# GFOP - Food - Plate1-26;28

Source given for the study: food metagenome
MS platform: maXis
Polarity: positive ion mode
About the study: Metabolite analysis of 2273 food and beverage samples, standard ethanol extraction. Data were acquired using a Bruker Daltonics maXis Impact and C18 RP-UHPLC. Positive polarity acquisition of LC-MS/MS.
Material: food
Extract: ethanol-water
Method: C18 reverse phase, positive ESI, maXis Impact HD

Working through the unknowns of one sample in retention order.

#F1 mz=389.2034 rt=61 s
129.0652:100 [C5H9N2O2+],243.1340:58 [C11H19N2O4+],197.1282:42 [C10H17N2O2+],84.0443:40 [C4H6NO+],242.1506:37 [C11H20N3O3+],102.0545:36 [C4H8NO2+],132.1015:36 [C6H14NO2+],212.1030:33 [C9H14N3O3+],
240.0966:28 [C10H14N3O4+],167.0811:26 [C8H11N2O2+],195.0762:25 [C9H11N2O3+],147.0759:20 [C5H11N2O3+],86.0965:16 [C5H12N+],213.0888:10 [C12H11N3O+•],241.0805:10 [C10H13N2O5+],223.0702:9,
230.1124:9 [C9H16N3O4+],258.1079:8 [C10H16N3O5+],371.1908:7 [C16H27N4O6+ loss of H2O],354.1665:7 [C16H24N3O6+ loss of H2O + NH3],130.0689:6,101.0710:6 [C4H9N2O+]
What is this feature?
Tentatively Glu-Gln-Leu, CC(C)CC(NC(=O)C(CCC(N)=O)NC(=O)C(N)CCC(=O)O)C(=O)O or a related isomer (C16H28N4O7, [M+H]+).
Chance of each structure for C16H28N4O7 [M+H]+: Glu-Gln-Leu, CC(C)CC(NC(=O)C(CCC(N)=O)NC(=O)C(N)CCC(=O)O)C(=O)O 24%; Glu-Gln-Ile, CCC(C)C(NC(=O)C(CCC(N)=O)NC(=O)C(N)CCC(=O)O)C(=O)O 6%; Gln-Glu-Leu, CC(C)CC(NC(=O)C(CCC(=O)O)NC(=O)C(N)CCC(N)=O)C(=O)O 3%; other 67%

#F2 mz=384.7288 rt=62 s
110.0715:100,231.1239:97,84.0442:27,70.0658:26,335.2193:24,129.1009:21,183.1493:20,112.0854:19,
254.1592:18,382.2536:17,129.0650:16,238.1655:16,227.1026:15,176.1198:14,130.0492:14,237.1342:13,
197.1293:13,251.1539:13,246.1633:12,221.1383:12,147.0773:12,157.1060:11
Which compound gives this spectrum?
By mass alone: 130.0492 C5H8NO3+, 129.0650 C5H9N2O2+, 84.0442 C4H6NO+, 70.0658 C4H8N+. Commonly read as 84.0442 (glutamate or glutamine fragment), 70.0658 (proline immonium), though other structures fit.

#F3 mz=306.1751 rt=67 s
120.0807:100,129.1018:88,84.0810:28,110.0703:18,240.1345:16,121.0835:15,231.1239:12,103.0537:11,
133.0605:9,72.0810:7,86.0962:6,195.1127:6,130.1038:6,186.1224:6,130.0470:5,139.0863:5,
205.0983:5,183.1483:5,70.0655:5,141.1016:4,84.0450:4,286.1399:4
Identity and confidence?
By mass alone: 103.0537 C8H7+, 86.0962 C5H12N+, 84.0810 C5H10N+, 72.0810 C4H10N+. Commonly read as 84.0810 (lysine or pipecolate immonium), though other structures fit.

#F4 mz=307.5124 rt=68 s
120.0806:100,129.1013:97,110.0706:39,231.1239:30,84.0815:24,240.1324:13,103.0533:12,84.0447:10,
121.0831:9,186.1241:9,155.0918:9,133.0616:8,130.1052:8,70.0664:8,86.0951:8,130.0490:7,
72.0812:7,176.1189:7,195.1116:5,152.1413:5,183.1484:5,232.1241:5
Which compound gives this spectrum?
By mass alone: 84.0815 C5H10N+, 84.0447 C4H6NO+, 72.0812 C4H10N+. Commonly read as 84.0815 (lysine or pipecolate immonium), though other structures fit.

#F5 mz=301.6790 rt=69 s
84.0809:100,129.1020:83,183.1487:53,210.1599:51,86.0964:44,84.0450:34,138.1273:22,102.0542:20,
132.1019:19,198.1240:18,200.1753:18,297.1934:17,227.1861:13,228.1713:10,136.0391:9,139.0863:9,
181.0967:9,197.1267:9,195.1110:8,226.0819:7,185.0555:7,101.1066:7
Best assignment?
By mass alone: 101.1066 C5H13N2+, 86.0964 C5H12N+, 84.0809 C5H10N+, 84.0450 C4H6NO+. Commonly read as 86.0964 (leucine or isoleucine immonium), 84.0809 (lysine or pipecolate immonium), 84.0450 (glutamate or glutamine fragment), though other structures fit.

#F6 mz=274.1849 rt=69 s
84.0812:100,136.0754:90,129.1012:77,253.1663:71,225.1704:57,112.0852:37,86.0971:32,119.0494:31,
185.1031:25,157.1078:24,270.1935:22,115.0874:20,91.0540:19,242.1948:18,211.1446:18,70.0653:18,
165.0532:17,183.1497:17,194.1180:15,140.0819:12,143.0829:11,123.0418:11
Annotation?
By mass alone: 157.1078 C6H13N4O+, 86.0971 C5H12N+, 84.0812 C5H10N+, 70.0653 C4H8N+. Commonly read as 86.0971 (leucine or isoleucine immonium), 84.0812 (lysine or pipecolate immonium), 70.0653 (proline immonium), though other structures fit.

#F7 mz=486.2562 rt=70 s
253.1516:100,373.1706:36 [C15H25N4O7+],226.1190:20 [C10H16N3O3+],254.1550:19,259.0922:18 [C10H15N2O6+],258.1093:15,486.2572:10 [C21H36N5O8+ precursor],276.1184:10 [C10H18N3O6+],
198.1225:8 [C9H16N3O2+],356.1451:8 [C15H22N3O7+],183.1489:7 [C10H19N2O+],374.1743:7,241.0808:5 [C10H13N2O5+],154.0813:4 [C3H12N3O4+],211.1442:4 [C11H19N2O2+],115.0878:3
What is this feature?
C21H36N5O8+; most likely C21H35N5O8 as [M+H]+. No structure assigned. This scan alone may not settle the call.
Chance of each structure for C21H35N5O8 [M+H]+: CCC(C)C(N)C(=O)N1CCCC1C(=O)NC(CCC(N)=O)C(=O)NC(CCC(=O)O)C(=O)O (in silico) 10%; CC(C)CC(N)C(=O)N1CCCC1C(=O)NC(CCC(N)=O)C(=O)NC(CCC(=O)O)C(=O)O (in silico) 6%; other 84%

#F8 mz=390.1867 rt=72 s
231.0972:100 [C9H15N2O5+],102.0548:82 [C4H8NO2+],167.0820:68 [C8H11N2O2+],243.1346:65 [C11H19N2O4+],132.1010:60 [C6H14NO2+],84.0447:58 [C4H6NO+],195.0762:49 [C9H11N2O3+],213.0876:47 [C9H13N2O4+],
197.1271:40 [C10H17N2O2+],230.1379:38 [C11H20NO4+],86.0967:28 [C5H12N+],241.0807:26 [C10H13N2O5+],129.0656:23 [C5H9N2O2+],168.0608:22 [C3H10N3O5+],307.1646:15,355.1859:14,
212.1258:14,259.0916:11 [C10H15N2O6+],186.0756:9 [C8H12NO4+],198.1305:7,130.0482:7,261.1442:6 [C11H21N2O5+]
Identity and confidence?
Tentatively Glu-Glu-Ile, CCC(C)C(NC(=O)C(CCC(=O)O)NC(=O)C(N)CCC(=O)O)C(=O)O or a related isomer (C16H27N3O8, [M+H]+).
Chance of each structure for C16H27N3O8 [M+H]+: Glu-Glu-Leu, CC(C)CC(NC(=O)C(CCC(=O)O)NC(=O)C(N)CCC(=O)O)C(=O)O 30%; Glu-Glu-Ile, CCC(C)C(NC(=O)C(CCC(=O)O)NC(=O)C(N)CCC(=O)O)C(=O)O 8%; other 62%

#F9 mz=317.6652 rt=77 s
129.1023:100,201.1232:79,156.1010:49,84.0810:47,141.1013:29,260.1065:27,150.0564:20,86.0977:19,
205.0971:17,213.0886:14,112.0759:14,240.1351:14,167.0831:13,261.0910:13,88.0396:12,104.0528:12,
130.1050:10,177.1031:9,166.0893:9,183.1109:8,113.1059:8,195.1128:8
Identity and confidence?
By mass alone: 112.0759 C6H10NO+, 88.0396 C3H6NO2+, 84.0810 C5H10N+. Commonly read as 84.0810 (lysine or pipecolate immonium), though other structures fit.

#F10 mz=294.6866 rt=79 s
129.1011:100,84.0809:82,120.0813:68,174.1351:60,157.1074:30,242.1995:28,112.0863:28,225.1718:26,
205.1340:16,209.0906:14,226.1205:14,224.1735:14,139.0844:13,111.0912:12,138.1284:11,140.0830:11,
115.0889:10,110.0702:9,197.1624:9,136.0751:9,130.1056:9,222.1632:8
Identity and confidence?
By mass alone: 84.0809 C5H10N+. Commonly read as 84.0809 (lysine or pipecolate immonium), though other structures fit.

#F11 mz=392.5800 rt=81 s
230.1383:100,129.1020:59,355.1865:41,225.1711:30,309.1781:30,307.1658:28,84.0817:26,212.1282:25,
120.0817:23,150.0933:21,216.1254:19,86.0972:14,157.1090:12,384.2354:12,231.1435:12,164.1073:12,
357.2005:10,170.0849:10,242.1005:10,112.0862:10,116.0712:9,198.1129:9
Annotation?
By mass alone: 164.1073 C10H14NO+, 116.0712 C5H10NO2+, 112.0862 C5H10N3+, 86.0972 C5H12N+, 84.0817 C5H10N+. Commonly read as 84.0817 (lysine or pipecolate immonium), though other structures fit.

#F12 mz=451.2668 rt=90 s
451.2662:100 [C21H35N6O5+ precursor],338.1821:56 [C15H24N5O4+],275.1498:43 [C14H19N4O2+],434.2393:26 [C21H32N5O5+ loss of NH3],136.0755:25 [C8H10NO+],321.1543:25 [C15H21N4O4+],112.0870:13 [C5H10N3+],339.1854:12,
233.1274:12 [C13H17N2O2+],157.1056:10,435.2470:8 [C21H33N5O5+•],320.1694:8 [C15H22N5O3+],175.1192:7 [C6H15N4O2+],295.1635:7,276.1549:6,292.1765:6 [C14H22N5O2+],
260.1411:6 [C16H20O3+•],303.1475:5,140.0823:5 [C6H10N3O+],115.0853:5,278.1488:4 [C14H20N3O3+],322.1610:3
Identity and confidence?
Tentatively Arg-Tyr-Ile, CCC(C)C(NC(=O)C(Cc1ccc(O)cc1)NC(=O)C(N)CCCN=C(N)N)C(=O)O or a related isomer (C21H34N6O5, [M+H]+). Class: Polypeptides.
Chance of each structure for C21H34N6O5 [M+H]+: Arg-Tyr-Ile, CCC(C)C(NC(=O)C(Cc1ccc(O)cc1)NC(=O)C(N)CCCN=C(N)N)C(=O)O 5%; Arg-Tyr-Leu, CC(C)CC(NC(=O)C(Cc1ccc(O)cc1)NC(=O)C(N)CCCN=C(N)N)C(=O)O 5%; other 90%

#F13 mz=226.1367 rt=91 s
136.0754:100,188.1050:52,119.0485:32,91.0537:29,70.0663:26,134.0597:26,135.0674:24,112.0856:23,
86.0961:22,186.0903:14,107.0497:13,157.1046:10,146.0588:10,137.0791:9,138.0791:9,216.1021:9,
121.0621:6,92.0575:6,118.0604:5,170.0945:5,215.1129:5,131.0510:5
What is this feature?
By mass alone: 91.0537 C7H7+, 86.0961 C5H12N+. Commonly read as 91.0537 (benzyl or tropylium), 86.0961 (leucine or isoleucine immonium), though other structures fit.

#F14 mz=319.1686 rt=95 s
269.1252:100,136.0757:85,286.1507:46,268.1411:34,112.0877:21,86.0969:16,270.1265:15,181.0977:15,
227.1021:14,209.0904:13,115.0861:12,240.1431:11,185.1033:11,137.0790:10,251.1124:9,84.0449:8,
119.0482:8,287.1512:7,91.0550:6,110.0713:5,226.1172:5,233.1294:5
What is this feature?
By mass alone: 115.0861 C5H11N2O+, 91.0550 C7H7+, 86.0969 C5H12N+, 84.0449 C4H6NO+. Commonly read as 86.0969 (leucine or isoleucine immonium), though other structures fit.

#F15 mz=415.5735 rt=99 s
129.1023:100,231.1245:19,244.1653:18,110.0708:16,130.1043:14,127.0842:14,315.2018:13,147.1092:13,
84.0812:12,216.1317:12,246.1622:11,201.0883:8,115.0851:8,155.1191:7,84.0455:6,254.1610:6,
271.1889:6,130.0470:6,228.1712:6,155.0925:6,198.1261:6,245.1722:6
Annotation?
By mass alone: 110.0708 C5H8N3+, 84.0812 C5H10N+. Commonly read as 110.0708 (histidine immonium), though other structures fit.

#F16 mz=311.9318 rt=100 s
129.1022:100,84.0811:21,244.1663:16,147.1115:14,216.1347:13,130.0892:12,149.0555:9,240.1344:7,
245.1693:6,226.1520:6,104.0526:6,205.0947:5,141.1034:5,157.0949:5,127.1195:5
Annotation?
By mass alone: 84.0811 C5H10N+. Commonly read as 84.0811 (lysine or pipecolate immonium), though other structures fit.

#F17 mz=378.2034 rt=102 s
136.0754:100 [C8H10NO+],116.0712:28 [C5H10NO2+],235.1430:25 [C13H19N2O2+],231.1251:10 [C14H17NO2+•],137.0805:5
What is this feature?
[M+H]+ of C19H27N3O5; probably Tyr-Val-Pro, CC(C)C(NC(=O)C(N)Cc1ccc(O)cc1)C(=O)N1CCCC1C(=O)O or a near isomer. Class: Carboxylic acids and derivatives.
Chance of each structure for C19H27N3O5 [M+H]+: Tyr-Val-Pro, CC(C)C(NC(=O)C(N)Cc1ccc(O)cc1)C(=O)N1CCCC1C(=O)O 78%; other 22%

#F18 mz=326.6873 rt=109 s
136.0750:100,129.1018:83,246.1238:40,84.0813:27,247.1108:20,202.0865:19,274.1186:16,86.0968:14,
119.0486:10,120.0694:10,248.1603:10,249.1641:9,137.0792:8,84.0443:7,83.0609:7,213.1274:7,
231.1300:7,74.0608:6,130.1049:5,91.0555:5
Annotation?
By mass alone: 86.0968 C5H12N+, 84.0813 C5H10N+, 84.0443 C4H6NO+, 83.0609 C4H7N2+, 74.0608 C3H8NO+. Commonly read as 84.0813 (lysine or pipecolate immonium), though other structures fit.

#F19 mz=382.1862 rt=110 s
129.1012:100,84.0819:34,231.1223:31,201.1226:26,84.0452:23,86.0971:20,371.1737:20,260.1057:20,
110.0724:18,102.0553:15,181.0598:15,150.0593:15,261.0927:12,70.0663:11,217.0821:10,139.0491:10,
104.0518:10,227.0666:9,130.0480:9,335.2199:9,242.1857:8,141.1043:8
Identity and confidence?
By mass alone: 102.0553 C4H8NO2+, 86.0971 C5H12N+, 84.0452 C4H6NO+. Commonly read as 86.0971 (leucine or isoleucine immonium), 84.0452 (glutamate or glutamine fragment), though other structures fit.

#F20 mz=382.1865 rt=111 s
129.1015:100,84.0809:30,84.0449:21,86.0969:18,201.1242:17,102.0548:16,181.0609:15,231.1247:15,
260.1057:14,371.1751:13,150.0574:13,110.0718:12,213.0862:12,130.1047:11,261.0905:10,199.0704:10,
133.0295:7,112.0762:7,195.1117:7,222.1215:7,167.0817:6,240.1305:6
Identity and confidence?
By mass alone: 112.0762 C6H10NO+, 102.0548 C4H8NO2+, 86.0969 C5H12N+, 84.0809 C5H10N+, 84.0449 C4H6NO+. Commonly read as 86.0969 (leucine or isoleucine immonium), 84.0809 (lysine or pipecolate immonium), 84.0449 (glutamate or glutamine fragment), though other structures fit.

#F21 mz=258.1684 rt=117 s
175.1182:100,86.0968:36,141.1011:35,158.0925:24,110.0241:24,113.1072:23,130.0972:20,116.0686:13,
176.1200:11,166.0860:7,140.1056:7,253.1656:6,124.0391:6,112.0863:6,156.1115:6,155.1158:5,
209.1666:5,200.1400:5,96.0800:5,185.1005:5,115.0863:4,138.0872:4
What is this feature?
Ion formula probably C13H24NO4+. The call may need more than this one scan. Some main peaks are unassigned, so the spectrum may be mixed.

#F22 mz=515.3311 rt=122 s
515.3301:100 [C22H43N8O6+ precursor],200.1393:30 [C9H18N3O2+],244.1296:25,175.1191:21 [C6H15N4O2+],228.1342:16 [C10H18N3O3+],498.3028:14 [C22H40N7O6+ loss of NH3],271.1749:10,110.0729:8,
147.0751:8,201.1415:6,86.0956:6 [C5H12N+],394.1609:5
Best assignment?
C22H43N8O6+; most likely C22H42N8O6 as [M+H]+. No structure assigned. Class: Polypeptides.
